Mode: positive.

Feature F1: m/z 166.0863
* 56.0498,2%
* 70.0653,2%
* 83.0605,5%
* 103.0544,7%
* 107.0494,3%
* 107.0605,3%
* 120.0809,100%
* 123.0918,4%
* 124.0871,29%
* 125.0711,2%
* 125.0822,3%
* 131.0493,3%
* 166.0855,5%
Likely Phenylalanine, NC(Cc1ccccc1)C(=O)O (C9H11NO2, [M+H]+). Class: Carboxylic acids and derivatives. RT = 4.6 min.
Structure candidates for C9H11NO2 [M+H]+, most likely first: Phenylalanine, NC(Cc1ccccc1)C(=O)O: 0.89; none of these: 0.11
Peak formulas, by exact mass: 103.0544 C8H7+ loss of CH5NO2; 120.0809 C8H10N+ phenylalanine immonium; 166.0855 precursor

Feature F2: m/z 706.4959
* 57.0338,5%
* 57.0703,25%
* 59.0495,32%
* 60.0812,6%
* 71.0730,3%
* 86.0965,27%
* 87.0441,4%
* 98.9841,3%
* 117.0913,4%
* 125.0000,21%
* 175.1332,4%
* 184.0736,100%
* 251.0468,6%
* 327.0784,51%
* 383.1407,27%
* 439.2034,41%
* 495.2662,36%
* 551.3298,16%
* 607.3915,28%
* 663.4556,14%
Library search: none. No confident formula. Fragments with one fitting formula: 86.0965 C5H12N+, 60.0812 C3H10N+, 59.0495 C3H7O+, 57.0703 C4H9+, 57.0338 C3H5O+. RT = 4.6 min

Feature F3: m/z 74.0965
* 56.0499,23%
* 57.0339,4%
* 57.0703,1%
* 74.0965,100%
Ion formula probably C4H12N+. RT = 4.6 min

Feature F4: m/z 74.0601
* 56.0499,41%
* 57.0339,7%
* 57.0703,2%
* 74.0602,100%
Tentatively Aminoacetone, CC(=O)CN (C3H7NO, [M+H]+). RT = 4.7 min.
Structure candidates for C3H7NO [M+H]+, most likely first: Aminoacetone, CC(=O)CN: 0.52; none of these: 0.48
Peak formulas, by exact mass: 56.0499 C3H6N+ loss of H2O; 57.0339 C3H5O+ loss of NH3; 74.0602 precursor

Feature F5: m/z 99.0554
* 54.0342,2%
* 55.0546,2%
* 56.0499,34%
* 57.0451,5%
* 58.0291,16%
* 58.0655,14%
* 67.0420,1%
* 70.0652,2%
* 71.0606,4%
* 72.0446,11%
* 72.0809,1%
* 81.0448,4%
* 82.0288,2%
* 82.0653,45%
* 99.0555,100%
Composition C4H7N2O+; not identified further. RT = 4.7 min.
Peak formulas, by exact mass: 54.0342 C3H4N+ loss of CH3NO; 56.0499 C3H6N+ loss of HNCO; 57.0451 C2H5N2+ loss of C2H2O; 58.0291 C2H4NO+ loss of C2H3N; 71.0606 C3H7N2+ loss of CO; 72.0446 C3H6NO+ loss of HCN; 81.0448 C4H5N2+ loss of H2O; 82.0288 C4H4NO+ loss of NH3; 99.0555 precursor

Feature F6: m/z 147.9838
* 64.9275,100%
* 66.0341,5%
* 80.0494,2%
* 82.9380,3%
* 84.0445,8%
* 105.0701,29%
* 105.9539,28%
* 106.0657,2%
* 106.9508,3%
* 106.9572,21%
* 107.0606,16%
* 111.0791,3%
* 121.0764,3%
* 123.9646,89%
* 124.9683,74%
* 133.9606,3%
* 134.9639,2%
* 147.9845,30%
Reads as inorganic or metal-containing ion. RT = 4.7 min

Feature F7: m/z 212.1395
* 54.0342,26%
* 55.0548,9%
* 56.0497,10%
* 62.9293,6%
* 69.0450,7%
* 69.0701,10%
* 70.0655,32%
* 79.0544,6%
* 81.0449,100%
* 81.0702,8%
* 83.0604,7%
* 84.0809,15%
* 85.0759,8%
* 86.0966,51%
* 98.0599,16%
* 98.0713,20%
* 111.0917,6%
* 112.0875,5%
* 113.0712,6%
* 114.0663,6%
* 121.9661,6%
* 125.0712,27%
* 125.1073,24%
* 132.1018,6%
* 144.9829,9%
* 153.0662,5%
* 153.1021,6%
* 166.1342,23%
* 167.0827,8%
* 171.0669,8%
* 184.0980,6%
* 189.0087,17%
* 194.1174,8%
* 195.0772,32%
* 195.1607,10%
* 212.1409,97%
Likely formula C10H17N3O2 ([M+H]+, ion C10H18N3O2+). RT = 4.7 min.
Structure candidates for C10H17N3O2 [M+H]+, most likely first: 2-(1H-imidazol-5-ylmethylamino)-4-methylpentanoic acid, CC(C)CC(NCc1cnc[nH]1)C(=O)O: 0.09; CCC(C)C(NCc1cnc[nH]1)C(=O)O (in silico): 0.09; none of these: 0.82
Peak formulas, by exact mass: 54.0342 C3H4N+; 55.0548 C4H7+; 56.0497 C3H6N+; 69.0450 C3H5N2+; 69.0701 C5H9+; 70.0655 C4H8N+; 79.0544 C6H7+; 81.0449 C4H5N2+; 81.0702 C6H9+; 83.0604 C4H7N2+; 84.0809 C5H10N+; 85.0759 C4H9N2+; 86.0966 C5H12N+; 98.0599 C5H8NO+; 98.0713 C4H8N3+; 111.0917 C6H11N2+; 112.0875 C5H10N3+; 113.0712 C5H9N2O+ loss of C5H9NO; 114.0663 C4H8N3O+ loss of C6H10O; 125.0712 C6H9N2O+ loss of C4H9NO; 125.1073 C7H13N2+ loss of C3H5NO2; 132.1018 C6H14NO2+ loss of C4H4N2; 153.0662 C7H9N2O2+ loss of C3H9N; 153.1021 C8H13N2O+ loss of C2H5NO; 166.1342 C9H16N3+ loss of CH2O2; 212.1409 precursor

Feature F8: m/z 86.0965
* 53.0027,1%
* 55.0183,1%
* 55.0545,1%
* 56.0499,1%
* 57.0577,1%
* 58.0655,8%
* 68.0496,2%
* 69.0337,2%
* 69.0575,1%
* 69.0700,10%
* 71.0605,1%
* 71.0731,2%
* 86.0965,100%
Likely formula C5H11N ([M+H]+, ion C5H12N+). Class: Organonitrogen compounds. RT = 4.7 min.
Peak formulas, by exact mass: 55.0545 C4H7+ loss of CH5N; 56.0499 C3H6N+ loss of C2H6; 58.0655 C3H8N+ loss of C2H4; 69.0700 C5H9+ loss of NH3; 86.0965 precursor

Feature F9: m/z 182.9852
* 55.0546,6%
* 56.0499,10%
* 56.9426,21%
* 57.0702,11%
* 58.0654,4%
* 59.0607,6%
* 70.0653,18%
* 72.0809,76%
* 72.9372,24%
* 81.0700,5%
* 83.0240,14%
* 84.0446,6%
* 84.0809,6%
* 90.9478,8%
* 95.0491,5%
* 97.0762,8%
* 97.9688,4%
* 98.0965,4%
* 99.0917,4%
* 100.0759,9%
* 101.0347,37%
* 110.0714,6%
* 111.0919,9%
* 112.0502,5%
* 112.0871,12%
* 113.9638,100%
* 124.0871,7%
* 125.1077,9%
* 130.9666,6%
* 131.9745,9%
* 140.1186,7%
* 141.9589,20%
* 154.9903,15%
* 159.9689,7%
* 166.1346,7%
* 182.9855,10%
Probably not a sample metabolite as such: iron adduct ion, FeC5H7N2O2+. RT = 4.7 min

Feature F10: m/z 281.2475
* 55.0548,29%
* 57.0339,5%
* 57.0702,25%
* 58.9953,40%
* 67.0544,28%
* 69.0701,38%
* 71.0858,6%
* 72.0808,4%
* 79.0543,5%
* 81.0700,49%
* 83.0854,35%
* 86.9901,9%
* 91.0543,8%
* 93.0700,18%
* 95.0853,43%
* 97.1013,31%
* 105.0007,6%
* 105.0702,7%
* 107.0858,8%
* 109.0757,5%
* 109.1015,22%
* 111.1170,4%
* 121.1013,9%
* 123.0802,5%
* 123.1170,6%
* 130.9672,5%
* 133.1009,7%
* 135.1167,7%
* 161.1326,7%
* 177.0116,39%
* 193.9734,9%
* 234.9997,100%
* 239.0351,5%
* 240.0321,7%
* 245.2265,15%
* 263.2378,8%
Composition C18H33O2+; not identified further. Class: Fatty Acyls. RT = 4.7 min.
Peak formulas, by exact mass: 55.0548 C4H7+; 57.0339 C3H5O+; 57.0702 C4H9+; 67.0544 C5H7+; 69.0701 C5H9+; 71.0858 C5H11+; 79.0543 C6H7+; 81.0700 C6H9+; 83.0854 C6H11+; 91.0543 C7H7+; 93.0700 C7H9+; 95.0853 C7H11+; 97.1013 C7H13+; 105.0702 C8H9+; 107.0858 C8H11+; 109.1015 C8H13+; 111.1170 C8H15+; 121.1013 C9H13+; 123.0802 C8H11O+; 123.1170 C9H15+; 133.1009 C10H13+; 135.1167 C10H15+; 245.2265 C18H29+ loss of 2 H2O; 263.2378 C18H31O+ loss of H2O

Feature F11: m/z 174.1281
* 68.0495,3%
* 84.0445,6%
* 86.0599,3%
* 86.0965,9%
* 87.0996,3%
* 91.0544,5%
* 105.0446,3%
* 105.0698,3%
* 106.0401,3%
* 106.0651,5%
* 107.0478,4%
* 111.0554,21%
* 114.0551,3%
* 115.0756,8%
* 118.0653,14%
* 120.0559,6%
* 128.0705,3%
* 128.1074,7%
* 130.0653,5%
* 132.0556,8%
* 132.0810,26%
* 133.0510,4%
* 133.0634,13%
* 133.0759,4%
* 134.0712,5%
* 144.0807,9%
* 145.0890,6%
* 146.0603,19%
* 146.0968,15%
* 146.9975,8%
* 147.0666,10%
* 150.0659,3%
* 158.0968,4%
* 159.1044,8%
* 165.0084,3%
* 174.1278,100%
Composition C12H16N+; not identified further. RT = 4.8 min

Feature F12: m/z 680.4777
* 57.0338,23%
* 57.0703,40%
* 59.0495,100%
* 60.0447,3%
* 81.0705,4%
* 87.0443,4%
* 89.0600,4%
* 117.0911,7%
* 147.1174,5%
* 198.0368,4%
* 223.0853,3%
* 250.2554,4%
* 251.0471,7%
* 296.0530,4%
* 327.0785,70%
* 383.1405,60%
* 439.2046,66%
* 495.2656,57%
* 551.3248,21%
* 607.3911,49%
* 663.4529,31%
Tentatively Tris(2,4-di-tert-butylphenyl)phosphate, CC(C)(C)c1ccc(OP(=O)(Oc2ccc(C(C)(C)C)cc2C(C)(C)C)Oc2ccc(C(C)(C)C)cc2C(C)(C)C)c(C(C)(C)C)c1 (C42H63O4P, [M+NH4]+). RT = 4.8 min.
Structure candidates for C42H63O4P [M+NH4]+, most likely first: Tris(2,4-di-tert-butylphenyl)phosphate, CC(C)(C)c1ccc(OP(=O)(Oc2ccc(C(C)(C)C)cc2C(C)(C)C)Oc2ccc(C(C)(C)C)cc2C(C)(C)C)c(C(C)(C)C)c1: 0.68; none of these: 0.32
Peak formulas, by exact mass: 57.0338 C3H5O+; 57.0703 C4H9+; 59.0495 C3H7O+; 147.1174 C11H15+; 251.0471 C12H12O4P+; 327.0785 C18H16O4P+; 383.1405 C22H24O4P+; 439.2046 C26H32O4P+; 495.2656 C30H40O4P+; 607.3911 C38H56O4P+ loss of C4H11N; 663.4529 C42H64O4P+ loss of NH3

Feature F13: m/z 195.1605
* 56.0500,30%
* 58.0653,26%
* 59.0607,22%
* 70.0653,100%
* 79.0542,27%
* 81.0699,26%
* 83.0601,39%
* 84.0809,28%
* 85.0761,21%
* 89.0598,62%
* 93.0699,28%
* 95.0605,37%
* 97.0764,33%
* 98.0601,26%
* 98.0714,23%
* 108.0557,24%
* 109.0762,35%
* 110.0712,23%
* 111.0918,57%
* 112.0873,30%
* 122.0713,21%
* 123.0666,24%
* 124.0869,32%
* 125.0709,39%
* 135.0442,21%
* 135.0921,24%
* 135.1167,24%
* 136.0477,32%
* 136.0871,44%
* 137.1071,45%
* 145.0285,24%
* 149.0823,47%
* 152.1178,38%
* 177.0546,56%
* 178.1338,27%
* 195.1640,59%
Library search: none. No confident formula. Mass differences fit NH3 to 178.1338, C3H9N to 136.0871. Fragments with one fitting formula: 152.1178 C8H14N3+, 137.1071 C8H13N2+, 136.0871 C7H10N3+, 135.1167 C10H15+, 135.0921 C8H11N2+, 124.0869 C6H10N3+, 123.0666 C5H7N4+, 122.0713 C6H8N3+, 112.0873 C5H10N3+, 111.0918 C6H11N2+, 110.0712 C5H8N3+, 109.0762 C6H9N2+, 108.0557 C5H6N3+, 98.0714 C4H8N3+, 97.0764 C5H9N2+, 95.0605 C5H7N2+, 85.0761 C4H9N2+, 84.0809 C5H10N+, 83.0601 C4H7N2+, 70.0653 C4H8N+, 59.0607 C2H7N2+, 58.0653 C3H8N+, 56.0500 C3H6N+. Commonly read as 110.0712 (histidine immonium), 84.0809 (lysine or pipecolate immonium), 70.0653 (proline immonium), though other structures fit. RT = 4.8 min

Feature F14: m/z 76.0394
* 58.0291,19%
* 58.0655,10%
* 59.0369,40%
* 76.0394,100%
Likely formula C2H5NO2 ([M+H]+, ion C2H6NO2+). RT = 4.8 min.
Structure candidates for C2H5NO2 [M+H]+, most likely first: aci-nitroethane, CC=[N+]([O-])O: 0.22; Acetohydroxamic acid, CC(=O)NO: 0.11; N-hydroxy-N-methylformamide, CN(O)C=O: 0.04; N-methoxymethanimine oxide, C=[N+]([O-])OC: 0.03; none of these: 0.60
Peak formulas, by exact mass: 58.0291 C2H4NO+ loss of H2O; 76.0394 precursor

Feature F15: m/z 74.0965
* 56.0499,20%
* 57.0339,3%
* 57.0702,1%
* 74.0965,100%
Ion formula probably C4H12N+. RT = 4.8 min

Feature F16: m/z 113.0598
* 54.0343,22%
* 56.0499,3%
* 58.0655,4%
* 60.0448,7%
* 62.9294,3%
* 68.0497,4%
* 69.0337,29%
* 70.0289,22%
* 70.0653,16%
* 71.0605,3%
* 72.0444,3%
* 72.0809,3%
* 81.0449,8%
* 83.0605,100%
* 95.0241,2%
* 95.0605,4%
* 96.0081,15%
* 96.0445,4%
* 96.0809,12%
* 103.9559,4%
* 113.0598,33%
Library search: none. No confident formula. Fragments with one fitting formula: 83.0605 C4H7N2+, 81.0449 C4H5N2+, 70.0289 C3H4NO+, 69.0337 C4H5O+, 54.0343 C3H4N+. RT = 4.8 min

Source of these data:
Source: Mus musculus
MS platform: Q Exactive
Sample: treatment: Trypanosoma cruzi infection; material: cecum tissue; time: 12 days post infection; health: Chagas disease; method: reverse phase C8, positive ESI, Q Exactive Plus, ddMS2
Data set: Mice GIMap Large-Intestine Positive
